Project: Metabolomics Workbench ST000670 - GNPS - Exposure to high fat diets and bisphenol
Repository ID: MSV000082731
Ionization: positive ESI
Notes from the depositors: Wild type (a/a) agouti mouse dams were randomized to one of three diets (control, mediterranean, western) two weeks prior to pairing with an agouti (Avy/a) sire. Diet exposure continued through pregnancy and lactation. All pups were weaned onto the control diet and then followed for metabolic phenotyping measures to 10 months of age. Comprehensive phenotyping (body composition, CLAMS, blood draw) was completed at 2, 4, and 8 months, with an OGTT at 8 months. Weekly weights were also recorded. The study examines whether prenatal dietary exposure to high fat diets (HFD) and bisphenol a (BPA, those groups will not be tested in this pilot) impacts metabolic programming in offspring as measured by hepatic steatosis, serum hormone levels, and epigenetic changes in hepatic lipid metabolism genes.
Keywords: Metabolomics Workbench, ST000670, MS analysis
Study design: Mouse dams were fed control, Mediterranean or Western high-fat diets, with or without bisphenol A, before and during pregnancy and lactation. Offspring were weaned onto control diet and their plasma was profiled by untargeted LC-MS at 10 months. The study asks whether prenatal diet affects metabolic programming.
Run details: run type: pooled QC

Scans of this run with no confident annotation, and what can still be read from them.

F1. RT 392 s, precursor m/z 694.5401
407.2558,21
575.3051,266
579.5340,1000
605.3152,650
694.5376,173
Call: Ion formula probably C37H77NO8P+.

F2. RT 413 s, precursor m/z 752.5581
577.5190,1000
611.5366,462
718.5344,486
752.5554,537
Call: Neutral losses: C2H8NO4P to 611.5366. Peaks explained: 611.5366 C41H71O3+, 577.5190 C37H69O4+. Ion formula probably C43H79NO7P+. Class: Glycerophospholipids. (p = 0.75)

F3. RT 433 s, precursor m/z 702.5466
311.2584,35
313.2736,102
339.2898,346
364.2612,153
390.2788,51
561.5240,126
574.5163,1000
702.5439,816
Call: Peaks explained: 364.2612 C18H39NO4P+, 339.2898 C21H39O3+. Ion formula C39H77NO7P+; adduct and structure open.

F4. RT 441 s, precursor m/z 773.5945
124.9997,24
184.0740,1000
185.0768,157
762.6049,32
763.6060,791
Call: Tentatively the lipid SM 41:6;O2 (C46H83N2O6P, [M+H-H2O]+). (p = 0.53)

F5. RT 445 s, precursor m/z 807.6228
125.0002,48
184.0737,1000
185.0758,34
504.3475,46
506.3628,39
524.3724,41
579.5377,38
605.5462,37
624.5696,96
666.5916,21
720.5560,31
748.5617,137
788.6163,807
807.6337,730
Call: Assigned ions: 624.5696 C42H74NO2+, 184.0737 C5H15NO4P+, 125.0002 C2H6O4P+. Probably PS O-37:1, C43H84NO9P, as [M+NH4]+. (p = 0.73)

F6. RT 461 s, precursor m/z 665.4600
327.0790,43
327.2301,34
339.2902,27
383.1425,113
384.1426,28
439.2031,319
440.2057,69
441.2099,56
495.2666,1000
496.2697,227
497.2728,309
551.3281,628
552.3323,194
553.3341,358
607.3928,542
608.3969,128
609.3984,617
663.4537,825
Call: Neutral losses: C4H8 to 609.3984. Tentatively Tris(2,4-di-tert-butylphenyl)phosphate, CC(C)(C)c1ccc(OP(=O)(Oc2ccc(C(C)(C)C)cc2C(C)(C)C)Oc2ccc(C(C)(C)C)cc2C(C)(C)C)c(C(C)(C)C)c1 (C42H63O4P, [M+H]+). The selected precursor is its M+2 isotope peak. (p = 0.63)

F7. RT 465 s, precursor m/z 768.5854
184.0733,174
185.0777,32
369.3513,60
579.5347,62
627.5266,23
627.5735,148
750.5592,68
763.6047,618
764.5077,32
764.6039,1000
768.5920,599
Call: Ion formula probably C44H83NO7P+. A better scan would help confirm this. Some main peaks are unassigned, so the spectrum may be mixed.

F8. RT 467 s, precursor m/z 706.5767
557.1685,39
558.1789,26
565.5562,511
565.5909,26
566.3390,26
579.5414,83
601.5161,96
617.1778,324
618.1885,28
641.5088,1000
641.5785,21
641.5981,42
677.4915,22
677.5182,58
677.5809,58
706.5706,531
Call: Neutral losses: C2H8NO4P to 565.5562. Main product ions: 601.5161 C39H69O4+, 565.5562 C37H73O3+. Ion formula C39H81NO7P+; adduct and structure open.

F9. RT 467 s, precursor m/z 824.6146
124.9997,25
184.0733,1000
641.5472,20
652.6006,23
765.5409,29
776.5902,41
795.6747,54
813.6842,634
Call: Ion formula probably C47H87NO8P+.

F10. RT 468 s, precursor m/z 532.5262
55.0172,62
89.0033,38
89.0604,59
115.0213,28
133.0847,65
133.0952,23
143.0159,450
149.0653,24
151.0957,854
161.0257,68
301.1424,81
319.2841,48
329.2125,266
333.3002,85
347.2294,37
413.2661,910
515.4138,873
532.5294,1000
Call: By mass alone: 89.0604 C4H9O2+, 55.0172 C3H3O+.

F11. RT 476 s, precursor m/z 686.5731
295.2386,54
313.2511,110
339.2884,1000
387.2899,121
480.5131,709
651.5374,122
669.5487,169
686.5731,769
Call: Neutral losses: NH3 to 669.5487, H2O + NH3 to 651.5374. Ion formula C43H76NO5+; adduct and structure open. A better scan would help confirm this. (p = 0.92)

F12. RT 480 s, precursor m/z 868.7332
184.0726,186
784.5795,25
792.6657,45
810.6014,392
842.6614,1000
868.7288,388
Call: Ion formula probably C55H98NO6+. A better scan would help confirm this.

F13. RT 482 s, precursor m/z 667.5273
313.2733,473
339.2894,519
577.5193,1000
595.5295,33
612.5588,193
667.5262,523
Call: Fragments: 339.2894 C21H39O3+, 313.2733 C19H37O3+. Ion formula probably C43H71O5+.

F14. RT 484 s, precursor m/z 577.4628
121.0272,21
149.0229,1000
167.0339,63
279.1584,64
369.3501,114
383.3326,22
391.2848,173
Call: Ion formula probably C39H61O3+. Another ion of the same compound would help confirm this. (p = 0.59)

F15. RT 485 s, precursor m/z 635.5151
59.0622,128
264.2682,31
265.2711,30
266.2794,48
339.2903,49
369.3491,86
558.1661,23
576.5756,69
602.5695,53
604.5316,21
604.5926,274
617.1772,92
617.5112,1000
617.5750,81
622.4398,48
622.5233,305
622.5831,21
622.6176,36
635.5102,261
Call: Ion formula probably C41H67N2O3+. Another ion of the same compound would help confirm this.

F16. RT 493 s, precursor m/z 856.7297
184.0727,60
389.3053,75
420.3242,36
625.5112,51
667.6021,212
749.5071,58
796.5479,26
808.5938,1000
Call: Ion formula probably C49H99N3O6P+. Another ion of the same compound would help confirm this. Some main peaks are unassigned, so the spectrum may be mixed.

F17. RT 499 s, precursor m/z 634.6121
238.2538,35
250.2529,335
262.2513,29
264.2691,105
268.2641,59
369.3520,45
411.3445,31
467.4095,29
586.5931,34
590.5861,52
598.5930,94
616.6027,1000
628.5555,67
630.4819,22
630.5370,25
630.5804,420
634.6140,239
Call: Neutral losses: H2O to 616.6027. Fragments: 616.6027 C41H78NO2+, 264.2691 C18H34N+, 250.2529 C17H32N+. C41H80NO3+; most likely C41H79NO3 as [M+H]+. No structure assigned. Class: Sphingolipids. (p = 0.96)

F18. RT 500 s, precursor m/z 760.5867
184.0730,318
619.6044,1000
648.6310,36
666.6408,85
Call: Peaks explained: 619.6044 C41H79O3+, 184.0730 C5H15NO4P+. C42H83NO8P+; most likely C42H82NO8P as [M+H]+. No structure assigned. Class: Glycerophospholipids. (p = 0.81)

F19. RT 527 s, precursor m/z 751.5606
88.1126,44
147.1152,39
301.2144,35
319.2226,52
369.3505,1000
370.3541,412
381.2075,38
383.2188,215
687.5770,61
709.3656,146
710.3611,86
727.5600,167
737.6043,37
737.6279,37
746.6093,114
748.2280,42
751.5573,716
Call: Ion formula probably C49H76NaO4+. Another ion of the same compound would help confirm this. (p = 0.60)
